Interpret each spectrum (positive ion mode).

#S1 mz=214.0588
96.0443 100 C5H6NO+ (CH7KN2O2 lost)
70.0654 52 C4H8N+ (C2H5KN2O3 lost)
98.0964 50 C6H12N+ (HKN2O3 lost)
168.1130 49
169.0972 45
84.0808 45 C5H10N+ (CH3KN2O3 lost)
72.0810 38 C4H10N+ (C2H3KN2O3 lost)
168.1020 33
197.0924 32
71.0494 30 C4H7O+ (C2H6KN3O2 lost)
97.0477 26
123.0918 26
214.0588 25 C6H13KN3O3+ precursor
110.0713 25 C5H8N3+ (CH5KO3 lost)
86.0964 24 C5H12N+ (CHKN2O3 lost)
152.0706 21
160.0968 21
196.0607 21
-> Best ion formula, uncertain: C6H13KN3O3+. A better scan would help confirm this. Retention 0.3 min.
Candidates for C6H13N3O3 [M+K]+, with the chance of each: Citrulline, NC(=O)NCCCC(N)C(=O)O: 0.17; none of these: 0.83

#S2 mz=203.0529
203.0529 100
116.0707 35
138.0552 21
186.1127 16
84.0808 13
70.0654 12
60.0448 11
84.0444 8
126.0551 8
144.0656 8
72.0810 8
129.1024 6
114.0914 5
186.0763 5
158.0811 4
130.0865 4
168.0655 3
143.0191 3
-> By mass alone: 138.0552 C7H8NO2+, 126.0551 C6H8NO2+, 84.0444 C4H6NO+, 60.0448 C2H6NO+. No formula scored well. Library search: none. Retention 0.3 min.

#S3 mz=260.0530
84.0808 100 C5H10N+ (CH5O8P lost)
260.0529 56 C6H15NO8P+ precursor
129.1023 39
130.0864 34 C6H12NO2+ (H3O6P lost)
213.1235 31
147.1129 29
70.0654 23 C4H8N+ (C2H7O8P lost)
86.0964 19 C5H12N+ (CH3O8P lost)
84.0444 17 C4H6NO+ (C2H9O7P lost)
132.1020 13
244.0666 13
72.0810 13 C4H10N+ (C2H5O8P lost)
146.0924 11
116.0707 11 C5H10NO2+ (CH5O6P lost)
242.1131 10
128.0707 9 C6H10NO2+ (H5O6P lost)
244.1175 9
100.0756 9 C5H10NO+ (CH5O7P lost)
-> Best ion formula, uncertain: C6H15NO8P+. The call may need more than this one scan. Retention 0.3 min.
Candidates for C6H14NO8P [M+H]+, with the chance of each: glycero-3-phosphoserine, NC(COP(=O)(O)OCC(O)CO)C(=O)O: 0.46; none of these: 0.54
